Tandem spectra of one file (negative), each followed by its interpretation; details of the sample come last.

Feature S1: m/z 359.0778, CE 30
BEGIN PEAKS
135.0445(89) <C8H7O2->
121.0286(71) <C7H5O2->
109.0295(100) <C6H5O2->
END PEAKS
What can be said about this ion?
Composition C18H15O8-; not identified further. Estimated probability 0.99. Retention time: 97 s.
Candidates for C18H16O8 [M-H]-, with the chance of each: COC(=O)C1=COC(=O)C2C1C(=O)C(OC(=O)c1ccccc1)C2(C)O 24%; O=C(O)C(O)(Cc1ccc(O)c(O)c1)C(=O)C=Cc1ccc(O)c(O)c1 6%; not listed 70%

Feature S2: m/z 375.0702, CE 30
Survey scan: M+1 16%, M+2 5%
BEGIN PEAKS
375.0696(12) <C16H16NaO9- (precursor)>
201.0168(100) <C9H6NaO4->
179.0347(42) <C9H7O4->
173.0466(4)
161.0244(8) <C9H5O3->
157.0255(19)
135.0444(31) <C8H7O2->
134.0366(16) <C8H6O2-•>
END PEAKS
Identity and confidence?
Likely Chlorogenic Acid, O=C(C=Cc1ccc(O)c(O)c1)OC1CC(O)(C(=O)O)CC(O)C1O or a close isomer (C16H18O9, [M+Na-2H]-). Class: Cinnamic acids and derivatives. Another ion of the same compound would help confirm this. Estimated probability 0.78. Retention time: 94 s.

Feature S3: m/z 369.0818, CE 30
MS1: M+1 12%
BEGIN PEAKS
207.0518(100)
189.0397(56) <C7H9O6->
179.0341(58) <C9H7O4->
135.0449(79) <C8H7O2->
133.0342(43)
END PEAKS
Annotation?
Best ion formula, uncertain: C16H17O10-. Estimated probability 0.83. Retention time: 88 s.

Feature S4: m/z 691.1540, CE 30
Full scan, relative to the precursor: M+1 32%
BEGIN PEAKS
353.0876(100) <C16H17O9->
191.0557(91) <C7H11O6->
179.0352(31) <C9H7O4->
135.0454(12) <C8H7O2->
END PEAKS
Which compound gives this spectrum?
Likely formula C31H32O18 ([M-H]-, ion C31H31O18-). Class: Organooxygen compounds. Estimated probability 0.72. Retention time: 94 s.

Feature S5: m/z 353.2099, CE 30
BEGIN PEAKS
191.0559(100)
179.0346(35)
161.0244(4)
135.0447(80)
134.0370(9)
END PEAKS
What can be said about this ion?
Ranked ion formulas (unconfirmed): C16H34O6P- (88% of fragment height). Top candidate: [M-H]- of C16H35O6P. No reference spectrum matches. The spectrum may be mixed. Retention time: 91 s.

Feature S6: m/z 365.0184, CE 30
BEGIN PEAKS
210.9912(100) <C5H7O7S->
153.0186(68) <C7H5O4->
END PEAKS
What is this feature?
Composition C12H13O11S-; not identified further. Estimated probability 0.92. Retention time: 86 s.

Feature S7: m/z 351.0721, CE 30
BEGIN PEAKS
153.0551(45) <C8H9O3->
133.0294(100) <C8H5O2->
132.0222(38)
END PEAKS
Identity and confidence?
Best ion formula, uncertain: C16H15O9-. Estimated probability 0.88. Retention time: 87 s.
Candidates for C16H16O9 [M-H]-, with the chance of each: Chlorogenoquinone (Not validated), O=C(C=CC1=CC(=O)C(=O)C=C1)OC1CC(O)(C(=O)O)CC(O)C1O 28%; not listed 72%

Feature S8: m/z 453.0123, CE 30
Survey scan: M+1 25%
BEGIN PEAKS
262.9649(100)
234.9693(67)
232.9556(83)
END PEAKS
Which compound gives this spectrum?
Reads as inorganic or metal-containing ion. A better scan would help confirm this. Estimated probability 0.78. Retention time: 90 s.

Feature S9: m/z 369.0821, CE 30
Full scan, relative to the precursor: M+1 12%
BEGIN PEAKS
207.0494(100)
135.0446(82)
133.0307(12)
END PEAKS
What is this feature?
Composition C16H17O10-; not identified further. A better scan would help confirm this. Retention time: 77 s.

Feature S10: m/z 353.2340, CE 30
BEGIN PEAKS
191.0559(100)
179.0347(33) <C9H7O4->
135.0448(81) <C8H7O2->
134.0369(8)
END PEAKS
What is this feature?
Composition C20H33O5-; not identified further. Estimated probability 0.94. The spectrum may be mixed. Retention time: 89 s.
Candidates for C20H34O5 [M-H]-, with the chance of each: CC1CCC2(CO)C(C(=O)O)=CCCC2C1(C)CCC(CO)CCO 16%; not listed 84%

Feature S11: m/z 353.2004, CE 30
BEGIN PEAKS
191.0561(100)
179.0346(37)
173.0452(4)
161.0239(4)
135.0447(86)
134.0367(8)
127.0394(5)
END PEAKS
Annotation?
Ranked ion formulas (unconfirmed): C16H33O6S- (84% of fragment height). Top candidate: [M-H]- of C16H34O6S. If C16H33O6S-: main product ions: 191.0561 C7H11O6-, 173.0452 C7H9O5-, 135.0447 C8H7O2-, 127.0394 C6H7O3-. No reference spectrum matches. The spectrum may be mixed. Retention time: 95 s.

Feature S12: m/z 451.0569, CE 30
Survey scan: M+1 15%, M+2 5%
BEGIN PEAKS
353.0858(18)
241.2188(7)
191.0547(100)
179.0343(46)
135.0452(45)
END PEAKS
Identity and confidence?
Ranked ion formulas (unconfirmed): C17H15N4O9S- (91% of fragment height). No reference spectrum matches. Retention time: 86 s.

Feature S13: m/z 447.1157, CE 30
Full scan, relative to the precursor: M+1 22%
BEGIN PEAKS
153.0170(49)
152.0107(100) <C7H4O4-•>
142.5259(15)
END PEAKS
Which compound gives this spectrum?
Likely formula C18H24O13 ([M-H]-, ion C18H23O13-). Estimated probability 0.72. Retention time: 97 s.

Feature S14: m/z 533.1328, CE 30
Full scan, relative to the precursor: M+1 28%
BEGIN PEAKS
191.0566(100) <C7H11O6->
179.0359(49)
END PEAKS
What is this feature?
Likely formula C25H26O13 ([M-H]-, ion C25H25O13-). Class: Organooxygen compounds. Estimated probability 0.99. Retention time: 87 s.

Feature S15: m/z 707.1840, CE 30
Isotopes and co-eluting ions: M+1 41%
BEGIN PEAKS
353.0887(100) <C16H17O9->
191.0557(41) <C7H11O6->
179.0356(13) <C9H7O4->
END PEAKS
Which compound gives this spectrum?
Composition C32H35O18-; not identified further. Estimated probability 1.00. Retention time: 77 s.

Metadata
Organism or sample type: Ipomoea batatas
MS platform: Shimadzu LCMS-9030
Study design: Leaf metabolite profiles of four sweet potato cultivars grown in a randomized block trial in South Africa were compared by untargeted LC-MS. The aim was to find biochemical differences between cultivars.
Method: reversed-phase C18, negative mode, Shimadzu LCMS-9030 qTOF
Strain: Jane
Extract: 80% methanol
Material: leaves
Run details: sample source: leaves Biological Replication
Dataset: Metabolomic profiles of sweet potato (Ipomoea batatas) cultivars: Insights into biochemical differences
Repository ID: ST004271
